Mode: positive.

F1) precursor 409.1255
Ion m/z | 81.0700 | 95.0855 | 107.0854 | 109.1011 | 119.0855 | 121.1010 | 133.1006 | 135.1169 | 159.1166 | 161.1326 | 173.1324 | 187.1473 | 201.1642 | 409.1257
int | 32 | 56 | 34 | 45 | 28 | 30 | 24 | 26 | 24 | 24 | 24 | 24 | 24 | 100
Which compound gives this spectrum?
Best ion formula, uncertain: C21H22NaO7+. This scan alone may not settle the call. Elutes at 6.2 min.
Annotated peaks: 409.1257 C21H22NaO7+ precursor; 187.1473 C14H19+; 173.1324 C13H17+; 161.1326 C12H17+; 159.1166 C12H15+; 135.1169 C10H15+; 133.1006 C10H13+; 119.0855 C9H11+; 109.1011 C8H13+; 107.0854 C8H11+; 95.0855 C7H11+; 81.0700 C6H9+

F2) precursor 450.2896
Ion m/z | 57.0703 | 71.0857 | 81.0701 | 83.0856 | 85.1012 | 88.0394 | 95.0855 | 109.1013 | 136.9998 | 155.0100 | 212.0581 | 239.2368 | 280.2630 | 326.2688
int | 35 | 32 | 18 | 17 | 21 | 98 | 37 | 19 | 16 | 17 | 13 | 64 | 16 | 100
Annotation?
Likely formula C22H43NO6S ([M+H]+, ion C22H44NO6S+). Class: Carboxylic acids and derivatives. Elutes at 6.2 min.
Annotated peaks: 326.2688 C19H36NO3+; 280.2630 C18H34NO+; 239.2368 C16H31O+; 212.0581 C6H14NO5S+; 109.1013 C8H13+; 95.0855 C7H11+; 88.0394 C3H6NO2+; 85.1012 C6H13+; 83.0856 C6H11+; 81.0701 C6H9+; 71.0857 C5H11+; 57.0703 C4H9+

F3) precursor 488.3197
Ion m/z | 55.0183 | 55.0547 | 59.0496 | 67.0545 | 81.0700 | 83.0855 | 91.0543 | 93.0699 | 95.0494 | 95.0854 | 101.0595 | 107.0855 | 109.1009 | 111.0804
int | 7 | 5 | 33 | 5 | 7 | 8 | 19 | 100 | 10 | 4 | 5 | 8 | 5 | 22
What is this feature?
Best ion formula, uncertain: C29H46NO3S+. This ion alone may not settle the call. Elutes at 6.2 min.
Annotated peaks: 111.0804 C7H11O+; 109.1009 C8H13+; 107.0855 C8H11+; 101.0595 C5H9O2+; 95.0854 C7H11+; 95.0494 C6H7O+; 93.0699 C7H9+; 91.0543 C7H7+; 83.0855 C6H11+; 81.0700 C6H9+; 67.0545 C5H7+; 59.0496 C3H7O+; 55.0547 C4H7+; 55.0183 C3H3O+

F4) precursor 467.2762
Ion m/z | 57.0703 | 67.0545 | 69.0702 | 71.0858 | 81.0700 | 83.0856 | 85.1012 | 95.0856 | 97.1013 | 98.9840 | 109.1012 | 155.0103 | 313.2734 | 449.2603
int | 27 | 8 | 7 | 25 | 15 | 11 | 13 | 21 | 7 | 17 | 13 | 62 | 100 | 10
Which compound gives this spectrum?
Best ion formula, uncertain: C22H44O8P+. Class: Glycerophospholipids. Elutes at 6.3 min.
Annotated peaks: 313.2734 C19H37O3+; 155.0103 C3H8O5P+; 109.1012 C8H13+; 98.9840 H4O4P+; 97.1013 C7H13+; 95.0856 C7H11+; 85.1012 C6H13+; 83.0856 C6H11+; 81.0700 C6H9+; 71.0858 C5H11+; 69.0702 C5H9+; 67.0545 C5H7+; 57.0703 C4H9+

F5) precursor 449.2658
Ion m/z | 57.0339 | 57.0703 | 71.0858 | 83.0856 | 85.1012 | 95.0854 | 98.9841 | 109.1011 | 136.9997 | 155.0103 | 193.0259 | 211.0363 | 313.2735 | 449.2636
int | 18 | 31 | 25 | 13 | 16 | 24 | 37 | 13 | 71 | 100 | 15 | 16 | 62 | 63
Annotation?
By mass alone: 109.1011 C8H13+, 95.0854 C7H11+, 85.1012 C6H13+, 83.0856 C6H11+, 71.0858 C5H11+, 57.0703 C4H9+, 57.0339 C3H5O+. Ranked ion formulas (unconfirmed): C22H42O7P+ (98% of fragment height). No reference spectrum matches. Elutes at 6.3 min.

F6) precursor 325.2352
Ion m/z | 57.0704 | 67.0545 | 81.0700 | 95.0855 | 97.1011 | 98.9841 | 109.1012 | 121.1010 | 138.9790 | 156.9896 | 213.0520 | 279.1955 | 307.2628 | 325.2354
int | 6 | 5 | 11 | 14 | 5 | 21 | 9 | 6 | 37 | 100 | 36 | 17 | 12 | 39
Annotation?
Best ion formula, uncertain: C17H34NaO4+. Elutes at 6.3 min.

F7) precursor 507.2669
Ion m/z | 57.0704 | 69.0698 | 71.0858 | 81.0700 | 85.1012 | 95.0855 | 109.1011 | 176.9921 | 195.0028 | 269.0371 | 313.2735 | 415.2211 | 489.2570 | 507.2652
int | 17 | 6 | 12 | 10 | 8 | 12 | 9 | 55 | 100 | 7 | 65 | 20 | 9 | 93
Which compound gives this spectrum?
By mass alone: 109.1011 C8H13+, 95.0855 C7H11+, 85.1012 C6H13+, 81.0700 C6H9+, 71.0858 C5H11+, 69.0698 C5H9+, 57.0704 C4H9+. No confident formula. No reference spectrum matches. Elutes at 6.3 min.

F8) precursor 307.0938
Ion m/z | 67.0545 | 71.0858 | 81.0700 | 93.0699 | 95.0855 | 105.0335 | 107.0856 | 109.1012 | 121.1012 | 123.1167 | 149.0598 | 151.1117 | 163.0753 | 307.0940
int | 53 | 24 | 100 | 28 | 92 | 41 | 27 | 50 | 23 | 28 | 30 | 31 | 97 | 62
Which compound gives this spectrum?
Likely formula C17H16O4 ([M+Na]+, ion C17H16NaO4+). Elutes at 6.3 min.
Annotated peaks: 307.0940 C17H16NaO4+ precursor; 163.0753 C10H11O2+; 149.0598 C9H9O2+; 107.0856 C8H11+; 105.0335 C7H5O+; 95.0855 C7H11+; 93.0699 C7H9+; 81.0700 C6H9+; 71.0858 C5H11+; 67.0545 C5H7+
Chance of each structure for C17H16O4 [M+Na]+: CC(COC(=O)c1ccccc1)OC(=O)c1ccccc1 (0.09); (7-methyl-3,4-dihydro-2H-1,5-benzodioxepin-3-yl) benzoate, Cc1ccc2c(c1)OCC(OC(=O)c1ccccc1)CO2 (0.06); none of these (0.85)

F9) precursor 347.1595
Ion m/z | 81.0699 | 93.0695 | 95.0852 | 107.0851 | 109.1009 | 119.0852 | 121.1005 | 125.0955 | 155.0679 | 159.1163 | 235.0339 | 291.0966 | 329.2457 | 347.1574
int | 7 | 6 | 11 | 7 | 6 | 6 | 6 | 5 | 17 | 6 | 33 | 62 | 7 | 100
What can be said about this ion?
Likely formula C14H29O6P ([M+Na]+, ion C14H29NaO6P+). This ion alone may not settle the call. Elutes at 6.3 min.
Annotated peaks: 347.1574 C14H29NaO6P+ precursor; 291.0966 C10H21NaO6P+ (C4H8 lost); 235.0339 C6H13NaO6P+; 159.1163 C12H15+; 155.0679 C6H12NaO3+; 125.0955 C8H13O+; 119.0852 C9H11+; 109.1009 C8H13+; 107.0851 C8H11+; 95.0852 C7H11+; 93.0695 C7H9+; 81.0699 C6H9+

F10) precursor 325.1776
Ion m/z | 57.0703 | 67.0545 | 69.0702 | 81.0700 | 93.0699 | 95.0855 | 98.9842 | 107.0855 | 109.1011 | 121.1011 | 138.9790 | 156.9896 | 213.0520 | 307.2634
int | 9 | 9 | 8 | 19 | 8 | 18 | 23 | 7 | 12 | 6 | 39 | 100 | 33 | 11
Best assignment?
Likely metal adduct ion. Elutes at 6.3 min.

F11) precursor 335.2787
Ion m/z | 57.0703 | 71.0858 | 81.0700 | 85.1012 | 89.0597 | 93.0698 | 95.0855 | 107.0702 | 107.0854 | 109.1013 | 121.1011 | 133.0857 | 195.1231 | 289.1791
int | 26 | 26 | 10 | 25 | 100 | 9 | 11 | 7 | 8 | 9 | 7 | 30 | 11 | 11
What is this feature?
Tentatively 2-[2-[2-(2-decoxyethoxy)ethoxy]ethoxy]ethanol, CCCCCCCCCCOCCOCCOCCOCCO or a related isomer (C18H38O5, [M+H]+). Class: Organooxygen compounds. Elutes at 6.3 min.
Annotated peaks: 195.1231 C8H19O5+; 109.1013 C8H13+; 107.0854 C8H11+; 107.0702 C4H11O3+; 95.0855 C7H11+; 93.0698 C7H9+; 85.1012 C6H13+; 81.0700 C6H9+; 71.0858 C5H11+; 57.0703 C4H9+
Chance of each structure for C18H38O5 [M+H]+: 2-[2-[2-(2-decoxyethoxy)ethoxy]ethoxy]ethanol, CCCCCCCCCCOCCOCCOCCOCCO (0.65); none of these (0.35)

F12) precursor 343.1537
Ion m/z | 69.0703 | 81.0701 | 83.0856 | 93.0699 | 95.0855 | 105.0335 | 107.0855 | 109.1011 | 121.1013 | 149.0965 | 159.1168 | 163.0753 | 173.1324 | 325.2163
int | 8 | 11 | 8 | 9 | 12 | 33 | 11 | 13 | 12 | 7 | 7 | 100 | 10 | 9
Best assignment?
Tentatively Di(propylene glycol) dibenzoate, CC(COCC(C)OC(=O)c1ccccc1)OC(=O)c1ccccc1 (C20H22O5, [M+H]+). Class: Benzene and substituted derivatives. Elutes at 6.4 min.
Annotated peaks: 173.1324 C13H17+; 163.0753 C10H11O2+; 159.1168 C12H15+; 149.0965 C10H13O+; 109.1011 C8H13+; 107.0855 C8H11+; 105.0335 C7H5O+; 95.0855 C7H11+; 93.0699 C7H9+; 83.0856 C6H11+; 81.0701 C6H9+; 69.0703 C5H9+
Chance of each structure for C20H22O5 [M+H]+: Di(propylene glycol) dibenzoate, CC(COCC(C)OC(=O)c1ccccc1)OC(=O)c1ccccc1 (0.55); 2-(2-benzoyloxypropoxy)propyl benzoate, CC(COC(=O)c1ccccc1)OCC(C)OC(=O)c1ccccc1 (0.08); 1-(1-benzoyloxypropoxy)propyl benzoate, CCC(OC(=O)c1ccccc1)OC(CC)OC(=O)c1ccccc1 (0.05); 3-(3-benzoyloxypropoxy)propyl benzoate, O=C(OCCCOCCCOC(=O)c1ccccc1)c1ccccc1 (0.04); 2-(1-benzoyloxypropan-2-yloxy)propyl benzoate, CC(COC(=O)c1ccccc1)OC(C)COC(=O)c1ccccc1 (0.03); none of these (0.25)

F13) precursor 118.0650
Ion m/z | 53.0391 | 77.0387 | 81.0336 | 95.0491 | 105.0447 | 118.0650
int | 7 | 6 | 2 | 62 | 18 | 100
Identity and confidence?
Best ion formula, uncertain: C8H8N+. Elutes at 6.4 min.

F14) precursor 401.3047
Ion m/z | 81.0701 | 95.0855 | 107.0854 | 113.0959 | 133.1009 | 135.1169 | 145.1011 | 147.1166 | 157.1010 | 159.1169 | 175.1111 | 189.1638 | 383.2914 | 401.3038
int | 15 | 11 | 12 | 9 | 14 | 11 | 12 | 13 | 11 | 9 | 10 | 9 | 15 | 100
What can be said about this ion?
Ion formula C26H41O3+; adduct and structure open. Class: Steroids and steroid derivatives. Elutes at 6.4 min.
Annotated peaks: 401.3038 C26H41O3+ precursor; 189.1638 C14H21+; 175.1111 C12H15O+; 159.1169 C12H15+; 157.1010 C12H13+; 147.1166 C11H15+; 145.1011 C11H13+; 135.1169 C10H15+; 133.1009 C10H13+; 113.0959 C7H13O+; 107.0854 C8H11+; 95.0855 C7H11+; 81.0701 C6H9+
Chance of each structure for C26H40O3 [M+H]+: Inecalcitol, CC(CC#CC(C)(C)O)C1CCC2C(=CC=C3CC(O)CC(O)C3)CCCC21C (0.10); CCC(=O)CCC(C)C1CCC2C3C(=O)C=C4CC(O)CCC4(C)C3CCC12C (in silico) (0.06); CCC(=O)CCC(C)C1CCC2C3CCC4=CC(=O)CCC4(C)C3(O)CCC12C (0.05); none of these (0.79)

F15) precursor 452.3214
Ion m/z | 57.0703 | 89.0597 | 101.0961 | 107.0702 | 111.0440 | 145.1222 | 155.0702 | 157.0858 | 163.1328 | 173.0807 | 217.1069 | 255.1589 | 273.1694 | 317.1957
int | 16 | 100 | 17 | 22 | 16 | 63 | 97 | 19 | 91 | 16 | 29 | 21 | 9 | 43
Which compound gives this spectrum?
[M+NH4]+ of C22H42O8, probably Bis[2-(2-butoxyethoxy)ethyl] hexandioate, CCCCOCCOCCOC(=O)CCCCC(=O)OCCOCCOCCCC. Elutes at 6.4 min.
Annotated peaks: 217.1069 C10H17O5+; 173.0807 C8H13O4+; 163.1328 C8H19O3+ (*OCCOCCOCCCC); 157.0858 C8H13O3+; 155.0702 C8H11O3+; 145.1222 C8H17O2+ (*CCOCCOCCCC); 111.0440 C6H7O2+; 107.0702 C4H11O3+; 101.0961 C6H13O+ (*CCOCCCC); 89.0597 C4H9O2+; 57.0703 C4H9+ (*CCCC)
Chance of each structure for C22H42O8 [M+NH4]+: Bis[2-(2-butoxyethoxy)ethyl] hexandioate, CCCCOCCOCCOC(=O)CCCCC(=O)OCCOCCOCCCC (0.71); bis[2-(2-butoxyethoxy)ethyl] 2-propylpropanedioate, CCCCOCCOCCOC(=O)C(CCC)C(=O)OCCOCCOCCCC (0.03); none of these (0.26)

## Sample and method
Source given for the study: environmental samples
Mass spectrometer: Q Exactive
Preparation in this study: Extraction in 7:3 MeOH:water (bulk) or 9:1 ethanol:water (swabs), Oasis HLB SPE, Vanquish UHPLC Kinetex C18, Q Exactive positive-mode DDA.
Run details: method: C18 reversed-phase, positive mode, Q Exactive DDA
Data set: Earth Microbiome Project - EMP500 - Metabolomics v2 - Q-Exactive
